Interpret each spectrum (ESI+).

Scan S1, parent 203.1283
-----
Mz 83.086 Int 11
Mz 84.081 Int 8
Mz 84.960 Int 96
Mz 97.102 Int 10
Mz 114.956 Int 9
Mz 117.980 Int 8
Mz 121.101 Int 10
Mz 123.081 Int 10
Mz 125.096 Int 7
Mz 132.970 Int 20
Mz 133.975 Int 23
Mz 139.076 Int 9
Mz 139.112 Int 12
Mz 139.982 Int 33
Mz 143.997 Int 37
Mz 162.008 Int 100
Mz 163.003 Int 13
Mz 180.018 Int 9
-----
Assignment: Best ion formula, uncertain: C10H19O4+. This scan alone may not settle the call. Much of the strong signal is not assigned to this ion. Elutes at 493 s.

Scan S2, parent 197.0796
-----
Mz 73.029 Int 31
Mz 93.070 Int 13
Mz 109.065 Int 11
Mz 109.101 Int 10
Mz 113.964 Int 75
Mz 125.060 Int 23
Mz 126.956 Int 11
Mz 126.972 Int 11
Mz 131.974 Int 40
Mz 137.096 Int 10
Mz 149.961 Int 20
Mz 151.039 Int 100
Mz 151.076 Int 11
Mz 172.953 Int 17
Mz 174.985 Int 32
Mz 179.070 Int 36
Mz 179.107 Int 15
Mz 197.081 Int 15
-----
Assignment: Best ion formula, uncertain: C10H13O4+. Confidence 0.62. Elutes at 496 s.
Peak formulas, by exact mass: 73.029 C3H5O2+; 93.070 C7H9+; 109.065 C7H9O+ (loss of C3H4O3); 109.101 C8H13+ (loss of C2O4); 125.060 C7H9O2+ (loss of C3H4O2); 151.039 C8H7O3+ (loss of C2H6O); 151.076 C9H11O2+ (loss of CH2O2); 179.070 C10H11O3+ (loss of H2O); 197.081 precursor

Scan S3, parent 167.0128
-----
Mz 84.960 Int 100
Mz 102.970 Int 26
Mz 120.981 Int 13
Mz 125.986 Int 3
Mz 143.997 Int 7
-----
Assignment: Likely calcium adduct ion: CaC5H7N2O2+. Confidence 0.89. Elutes at 496 s.

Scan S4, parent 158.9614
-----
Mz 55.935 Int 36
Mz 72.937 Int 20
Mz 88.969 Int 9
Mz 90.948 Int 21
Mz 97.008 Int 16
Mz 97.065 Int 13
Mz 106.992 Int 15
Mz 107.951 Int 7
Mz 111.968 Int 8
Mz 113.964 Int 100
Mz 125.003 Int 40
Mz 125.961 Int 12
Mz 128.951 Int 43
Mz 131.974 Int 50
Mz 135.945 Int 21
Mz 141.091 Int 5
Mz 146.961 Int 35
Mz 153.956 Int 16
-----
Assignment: Reads as inorganic or metal-containing ion. Confidence 0.80. Elutes at 499 s.

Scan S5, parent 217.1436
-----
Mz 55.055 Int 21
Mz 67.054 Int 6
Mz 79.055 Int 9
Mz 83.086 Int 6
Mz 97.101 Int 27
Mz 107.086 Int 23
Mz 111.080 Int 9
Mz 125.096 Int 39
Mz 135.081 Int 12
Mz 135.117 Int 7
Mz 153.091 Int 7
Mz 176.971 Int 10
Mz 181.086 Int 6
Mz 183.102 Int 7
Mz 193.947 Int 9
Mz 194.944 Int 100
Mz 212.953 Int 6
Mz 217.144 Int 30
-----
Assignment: C11H21O4+; most likely C11H20O4 as [M+H]+. No structure assigned. Confidence 0.80. Elutes at 499 s.
Peak formulas, by exact mass: 55.055 C4H7+; 67.054 C5H7+; 79.055 C6H7+; 83.086 C6H11+; 97.101 C7H13+; 107.086 C8H11+; 111.080 C7H11O+; 125.096 C8H13O+ (loss of C3H8O3); 135.081 C9H11O+ (loss of C2H10O3); 153.091 C9H13O2+ (loss of C2H8O2); 183.102 C10H15O3+ (loss of CH6O); 217.144 precursor
Structure candidates for C11H20O4 [M+H]+, most likely first: Dimethyl azelate, COC(=O)CCCCCCCC(=O)OC, p=0.18; azelaic acid monoethyl ester, CCOC(=O)CCCCCCCC(=O)O, p=0.18; none of these, p=0.64

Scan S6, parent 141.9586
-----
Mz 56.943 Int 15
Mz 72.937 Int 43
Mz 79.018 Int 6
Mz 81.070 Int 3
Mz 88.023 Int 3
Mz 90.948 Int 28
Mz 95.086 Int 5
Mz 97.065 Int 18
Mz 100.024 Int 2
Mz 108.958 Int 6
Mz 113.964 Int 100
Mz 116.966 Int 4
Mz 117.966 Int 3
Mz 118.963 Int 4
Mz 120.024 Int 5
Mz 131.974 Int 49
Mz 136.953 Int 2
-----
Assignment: Reads as inorganic or metal-containing ion. Confidence 0.80. Elutes at 500 s.

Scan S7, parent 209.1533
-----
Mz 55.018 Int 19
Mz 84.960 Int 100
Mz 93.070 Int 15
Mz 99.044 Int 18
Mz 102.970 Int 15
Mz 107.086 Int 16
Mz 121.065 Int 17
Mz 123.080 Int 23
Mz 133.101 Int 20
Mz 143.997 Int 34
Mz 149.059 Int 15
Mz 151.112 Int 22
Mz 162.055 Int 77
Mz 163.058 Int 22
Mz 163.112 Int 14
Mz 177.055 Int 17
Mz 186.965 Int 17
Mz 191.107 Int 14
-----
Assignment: C13H21O2+; most likely C13H20O2 as [M+H]+. No structure assigned. Much of the strong signal is not assigned to this ion. Elutes at 500 s.

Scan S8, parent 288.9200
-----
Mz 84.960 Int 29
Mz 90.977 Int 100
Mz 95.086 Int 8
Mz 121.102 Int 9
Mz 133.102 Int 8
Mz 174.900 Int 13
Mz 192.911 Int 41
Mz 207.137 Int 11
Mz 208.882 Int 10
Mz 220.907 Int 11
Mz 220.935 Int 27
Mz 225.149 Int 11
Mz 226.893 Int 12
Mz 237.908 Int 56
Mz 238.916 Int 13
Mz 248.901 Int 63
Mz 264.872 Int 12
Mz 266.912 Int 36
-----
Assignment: Reads as inorganic or metal-containing ion. Confidence 0.80. Elutes at 501 s.

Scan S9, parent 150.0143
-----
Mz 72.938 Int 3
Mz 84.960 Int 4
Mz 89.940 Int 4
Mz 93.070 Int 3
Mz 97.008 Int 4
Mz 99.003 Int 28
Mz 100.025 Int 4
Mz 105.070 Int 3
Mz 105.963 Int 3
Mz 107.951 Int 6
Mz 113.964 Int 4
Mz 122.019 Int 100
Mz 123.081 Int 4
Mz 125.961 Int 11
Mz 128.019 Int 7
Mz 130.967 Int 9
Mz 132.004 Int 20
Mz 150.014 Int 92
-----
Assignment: Precursor loses H2O to 132.004, CO to 122.019. Elutes at 502 s.

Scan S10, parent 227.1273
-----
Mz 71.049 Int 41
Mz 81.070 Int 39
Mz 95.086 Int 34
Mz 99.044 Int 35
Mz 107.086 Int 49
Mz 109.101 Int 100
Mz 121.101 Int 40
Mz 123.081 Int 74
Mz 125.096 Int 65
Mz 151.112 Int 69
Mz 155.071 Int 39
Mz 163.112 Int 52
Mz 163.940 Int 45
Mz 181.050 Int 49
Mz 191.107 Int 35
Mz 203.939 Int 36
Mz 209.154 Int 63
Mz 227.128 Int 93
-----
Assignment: C12H19O4+; most likely C12H18O4 as [M+H]+. No structure assigned. This scan alone may not settle the call. Confidence 0.91. Elutes at 503 s.
Peak formulas, by exact mass: 71.049 C4H7O+; 81.070 C6H9+; 95.086 C7H11+; 99.044 C5H7O2+; 107.086 C8H11+; 109.101 C8H13+; 123.081 C8H11O+; 125.096 C8H13O+; 151.112 C10H15O+ (loss of C2H4O3); 155.071 C8H11O3+ (loss of C4H8O); 163.112 C11H15O+ (loss of CH2O2 + H2O); 191.107 C12H15O2+ (loss of 2 H2O); 227.128 precursor

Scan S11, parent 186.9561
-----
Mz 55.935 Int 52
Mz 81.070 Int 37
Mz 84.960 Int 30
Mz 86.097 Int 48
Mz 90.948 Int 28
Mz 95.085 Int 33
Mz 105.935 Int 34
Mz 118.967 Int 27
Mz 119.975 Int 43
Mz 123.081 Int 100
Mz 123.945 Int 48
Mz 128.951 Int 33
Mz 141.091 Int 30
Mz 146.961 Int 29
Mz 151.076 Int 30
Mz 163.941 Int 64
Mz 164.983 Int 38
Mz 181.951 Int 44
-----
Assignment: Reads as inorganic or metal-containing ion. This scan alone may not settle the call. Confidence 0.78. Elutes at 503 s.

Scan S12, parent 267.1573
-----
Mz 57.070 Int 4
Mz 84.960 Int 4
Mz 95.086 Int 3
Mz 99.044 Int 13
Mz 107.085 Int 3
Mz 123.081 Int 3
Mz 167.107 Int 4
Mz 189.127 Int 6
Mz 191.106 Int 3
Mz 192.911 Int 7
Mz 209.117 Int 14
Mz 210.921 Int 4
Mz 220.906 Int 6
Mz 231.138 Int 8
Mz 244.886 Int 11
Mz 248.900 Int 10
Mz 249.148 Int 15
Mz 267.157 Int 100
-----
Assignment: Precursor loses H2O to 249.148. Candidate ion formulas, none certain: C15H23O4+ 0.64. Under C15H23O4+: fragment formulas: 249.148 C15H21O3+, 231.138 C15H19O2+, 209.117 C12H17O3+, 191.106 C12H15O2+, 189.127 C13H17O+, 167.107 C10H15O2+, 123.081 C8H11O+, 107.085 C8H11+, 99.044 C5H7O2+, 95.086 C7H11+, 57.070 C4H9+. Elutes at 504 s.

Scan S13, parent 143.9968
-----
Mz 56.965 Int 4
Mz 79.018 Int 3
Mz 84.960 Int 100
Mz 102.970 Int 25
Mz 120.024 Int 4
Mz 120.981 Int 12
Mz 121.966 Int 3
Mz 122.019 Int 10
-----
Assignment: Reads as inorganic or metal-containing ion. Confidence 0.80. Elutes at 504 s.

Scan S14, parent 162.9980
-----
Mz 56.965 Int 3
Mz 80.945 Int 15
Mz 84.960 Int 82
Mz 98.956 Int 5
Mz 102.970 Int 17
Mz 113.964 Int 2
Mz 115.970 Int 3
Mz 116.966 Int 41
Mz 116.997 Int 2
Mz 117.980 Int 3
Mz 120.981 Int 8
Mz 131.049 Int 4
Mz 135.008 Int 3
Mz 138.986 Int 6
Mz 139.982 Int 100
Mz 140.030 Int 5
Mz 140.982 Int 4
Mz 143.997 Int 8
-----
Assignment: Reads as inorganic or metal-containing ion. This scan alone may not settle the call. Confidence 0.78. Elutes at 506 s.

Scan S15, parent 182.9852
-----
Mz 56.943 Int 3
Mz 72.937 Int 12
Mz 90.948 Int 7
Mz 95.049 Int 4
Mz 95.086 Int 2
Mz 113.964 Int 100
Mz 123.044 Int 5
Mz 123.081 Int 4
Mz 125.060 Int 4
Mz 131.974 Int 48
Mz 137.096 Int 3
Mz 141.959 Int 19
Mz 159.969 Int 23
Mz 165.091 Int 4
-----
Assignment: Reads as inorganic or metal-containing ion. Confidence 0.80. Elutes at 507 s.

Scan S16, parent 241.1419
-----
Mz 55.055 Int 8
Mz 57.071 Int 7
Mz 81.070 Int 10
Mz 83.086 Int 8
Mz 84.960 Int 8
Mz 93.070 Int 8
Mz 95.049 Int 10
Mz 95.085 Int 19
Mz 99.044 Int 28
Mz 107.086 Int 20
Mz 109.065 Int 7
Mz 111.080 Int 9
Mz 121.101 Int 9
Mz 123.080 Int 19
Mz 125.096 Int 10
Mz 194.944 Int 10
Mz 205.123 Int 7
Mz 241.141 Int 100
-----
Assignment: Candidate ion formulas, none certain: C13H21O4+ 0.71. Top candidate: [M+H]+ of C13H20O4. Under C13H21O4+: main product ions: 205.123 C13H17O2+, 125.096 C8H13O+, 123.080 C8H11O+, 111.080 C7H11O+, 109.065 C7H9O+, 107.086 C8H11+, 99.044 C5H7O2+, 95.085 C7H11+, 95.049 C6H7O+, 93.070 C7H9+, 83.086 C6H11+, 81.070 C6H9+, 57.071 C4H9+, 55.055 C4H7+. Elutes at 509 s.

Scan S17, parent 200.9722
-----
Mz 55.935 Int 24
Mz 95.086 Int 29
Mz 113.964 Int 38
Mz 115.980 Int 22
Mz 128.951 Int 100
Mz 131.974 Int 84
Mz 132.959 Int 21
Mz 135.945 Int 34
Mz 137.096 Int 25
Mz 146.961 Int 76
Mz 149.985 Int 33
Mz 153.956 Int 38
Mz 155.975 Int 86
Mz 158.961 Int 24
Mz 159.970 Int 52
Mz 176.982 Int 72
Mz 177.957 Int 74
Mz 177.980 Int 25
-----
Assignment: Likely iron adduct ion: FeC5H7NO4+. This scan alone may not settle the call. Confidence 0.95. Elutes at 509 s.

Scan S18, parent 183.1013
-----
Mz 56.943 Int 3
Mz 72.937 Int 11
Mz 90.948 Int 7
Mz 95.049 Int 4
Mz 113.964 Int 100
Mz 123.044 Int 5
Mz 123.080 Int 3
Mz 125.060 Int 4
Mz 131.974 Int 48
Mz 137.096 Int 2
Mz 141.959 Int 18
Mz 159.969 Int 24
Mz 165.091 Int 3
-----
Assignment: Reads as inorganic or metal-containing ion. Confidence 0.80. Elutes at 510 s.

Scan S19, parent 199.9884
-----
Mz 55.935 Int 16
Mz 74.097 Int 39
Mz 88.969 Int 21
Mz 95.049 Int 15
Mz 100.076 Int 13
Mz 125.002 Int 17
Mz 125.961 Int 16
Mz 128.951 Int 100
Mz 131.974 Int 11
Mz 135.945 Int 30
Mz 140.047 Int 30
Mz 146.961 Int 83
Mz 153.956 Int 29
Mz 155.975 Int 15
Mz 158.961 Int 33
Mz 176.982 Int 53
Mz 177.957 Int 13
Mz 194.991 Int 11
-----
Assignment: Reads as inorganic or metal-containing ion. Confidence 0.80. Elutes at 510 s.

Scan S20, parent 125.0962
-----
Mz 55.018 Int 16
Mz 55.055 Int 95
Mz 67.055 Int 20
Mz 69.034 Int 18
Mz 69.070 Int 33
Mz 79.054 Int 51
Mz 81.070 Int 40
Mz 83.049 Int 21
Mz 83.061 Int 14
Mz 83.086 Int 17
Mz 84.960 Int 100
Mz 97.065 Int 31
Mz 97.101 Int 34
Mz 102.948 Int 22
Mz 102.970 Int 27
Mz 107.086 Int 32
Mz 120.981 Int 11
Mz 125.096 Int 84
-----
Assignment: Ion formula C8H13O+; adduct and structure open. Confidence 1.00. Elutes at 512 s.
Peak formulas, by exact mass: 55.018 C3H3O+ (loss of C5H10); 55.055 C4H7+ (loss of C4H6O); 67.055 C5H7+ (loss of C3H6O); 69.034 C4H5O+ (loss of C4H8); 69.070 C5H9+ (loss of C3H4O); 79.054 C6H7+ (loss of C2H6O); 81.070 C6H9+ (loss of C2H4O); 83.049 C5H7O+ (loss of C3H6); 83.086 C6H11+ (loss of C2H2O); 97.065 C6H9O+ (loss of C2H4); 97.101 C7H13+ (loss of CO); 107.086 C8H11+ (loss of H2O); 125.096 precursor

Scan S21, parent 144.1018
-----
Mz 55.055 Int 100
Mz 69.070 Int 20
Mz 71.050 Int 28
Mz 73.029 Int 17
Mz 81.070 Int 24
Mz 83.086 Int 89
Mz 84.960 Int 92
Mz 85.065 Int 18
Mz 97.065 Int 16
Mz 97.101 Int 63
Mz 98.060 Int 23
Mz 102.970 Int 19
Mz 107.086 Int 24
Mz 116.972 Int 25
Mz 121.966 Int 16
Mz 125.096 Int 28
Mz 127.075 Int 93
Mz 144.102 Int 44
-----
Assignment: Best ion formula, uncertain: C7H14NO2+. Confidence 0.81. Elutes at 512 s.
Peak formulas, by exact mass: 55.055 C4H7+ (loss of C3H7NO2); 69.070 C5H9+ (loss of C2H5NO2); 71.050 C4H7O+ (loss of C3H7NO); 73.029 C3H5O2+ (loss of C4H9N); 81.070 C6H9+ (loss of CH5NO2); 83.086 C6H11+ (loss of CH3NO2); 85.065 C5H9O+ (loss of C2H5NO); 97.065 C6H9O+ (loss of CH5NO); 98.060 C5H8NO+ (loss of C2H6O); 127.075 C7H11O2+ (loss of NH3); 144.102 precursor

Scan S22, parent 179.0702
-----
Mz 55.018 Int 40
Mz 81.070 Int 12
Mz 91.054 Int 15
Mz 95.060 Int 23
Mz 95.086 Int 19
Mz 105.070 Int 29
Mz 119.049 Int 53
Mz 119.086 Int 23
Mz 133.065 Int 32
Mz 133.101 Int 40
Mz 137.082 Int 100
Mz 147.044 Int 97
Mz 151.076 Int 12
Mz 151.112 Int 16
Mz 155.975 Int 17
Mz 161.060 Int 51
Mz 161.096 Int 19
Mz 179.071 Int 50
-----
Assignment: Ion formula C10H11O3+; adduct and structure open. Confidence 1.00. Elutes at 512 s.
Peak formulas, by exact mass: 55.018 C3H3O+; 81.070 C6H9+ (loss of C4H2O3); 91.054 C7H7+ (loss of C3H4O3); 95.086 C7H11+ (loss of C3O3); 105.070 C8H9+ (loss of C2H2O3); 119.049 C8H7O+ (loss of C2H4O2); 133.065 C9H9O+ (loss of CH2O2); 147.044 C9H7O2+ (loss of CH4O); 151.076 C9H11O2+ (loss of CO); 161.060 C10H9O2+ (loss of H2O); 179.071 precursor

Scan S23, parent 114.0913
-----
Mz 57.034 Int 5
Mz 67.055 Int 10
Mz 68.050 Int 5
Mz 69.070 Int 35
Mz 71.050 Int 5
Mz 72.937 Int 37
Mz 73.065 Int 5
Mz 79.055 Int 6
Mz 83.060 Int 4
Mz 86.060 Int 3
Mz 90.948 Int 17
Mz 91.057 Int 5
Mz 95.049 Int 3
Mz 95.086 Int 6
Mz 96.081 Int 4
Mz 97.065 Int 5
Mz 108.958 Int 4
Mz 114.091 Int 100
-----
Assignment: Ion formula C6H12NO+; adduct and structure open. Confidence 1.00. Elutes at 512 s.
Peak formulas, by exact mass: 57.034 C3H5O+ (loss of C3H7N); 67.055 C5H7+ (loss of CH5NO); 68.050 C4H6N+ (loss of C2H6O); 69.070 C5H9+ (loss of CH3NO); 71.050 C4H7O+ (loss of C2H5N); 73.065 C4H9O+ (loss of C2H3N); 79.055 C6H7+ (loss of H2O + NH3); 86.060 C4H8NO+ (loss of C2H4); 96.081 C6H10N+ (loss of H2O); 97.065 C6H9O+ (loss of NH3); 114.091 precursor

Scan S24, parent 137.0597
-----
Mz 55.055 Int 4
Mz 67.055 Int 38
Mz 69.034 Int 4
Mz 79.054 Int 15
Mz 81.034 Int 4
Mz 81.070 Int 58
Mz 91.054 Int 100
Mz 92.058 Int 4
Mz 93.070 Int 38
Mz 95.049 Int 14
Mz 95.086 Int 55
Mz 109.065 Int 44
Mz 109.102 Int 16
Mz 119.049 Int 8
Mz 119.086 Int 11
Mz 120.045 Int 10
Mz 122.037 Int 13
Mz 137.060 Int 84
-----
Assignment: C8H9O2+; most likely C8H8O2 as [M+H]+. No structure assigned. Confidence 0.80. Elutes at 513 s.
Peak formulas, by exact mass: 67.055 C5H7+ (loss of C3H2O2); 69.034 C4H5O+ (loss of C4H4O); 79.054 C6H7+ (loss of C2H2O2); 81.034 C5H5O+ (loss of C3H4O); 81.070 C6H9+ (loss of C2O2); 91.054 C7H7+ (loss of CH2O2); 93.070 C7H9+ (loss of CO2); 95.049 C6H7O+ (loss of C2H2O); 109.065 C7H9O+ (loss of CO); 119.049 C8H7O+ (loss of H2O); 122.037 C7H6O2+•; 137.060 precursor

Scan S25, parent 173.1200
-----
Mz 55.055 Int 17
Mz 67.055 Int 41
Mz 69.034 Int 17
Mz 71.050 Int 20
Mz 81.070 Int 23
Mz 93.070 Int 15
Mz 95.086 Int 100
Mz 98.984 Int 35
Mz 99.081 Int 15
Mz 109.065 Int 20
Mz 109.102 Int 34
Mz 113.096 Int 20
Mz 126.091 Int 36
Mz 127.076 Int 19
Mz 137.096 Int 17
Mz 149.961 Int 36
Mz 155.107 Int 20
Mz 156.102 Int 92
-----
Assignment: Unknown. Elutes at 513 s.

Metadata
Instrument: Q Exactive
Method: C18 positive ESI, Q Exactive
Run type: blank
Title: Amerindians UrbanizationGradient
